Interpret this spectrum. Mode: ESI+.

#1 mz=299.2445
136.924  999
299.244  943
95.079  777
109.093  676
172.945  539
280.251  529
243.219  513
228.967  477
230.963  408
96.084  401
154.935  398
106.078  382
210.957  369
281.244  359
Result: Not annotated. Observed at 363 s.

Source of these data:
Organisms in the study include: Staphylococcus aureus, Staphylococcus haemolyticus, Acinetobacter pittii, Pantoea conspicua
Acquired on: maXis
Preparation in this study: 50% MeOH extraction of bacterial isolates; C18 reversed-phase UHPLC, Bruker maXis Impact QTOF, positive mode LC-MS/MS, 5 uL injection.
This injection: extract: 50% methanol; material: bacterial isolate extract; method: C18 reversed phase, positive mode, maXis Impact
Data set: Metabolome vs Metagenome Project
Repository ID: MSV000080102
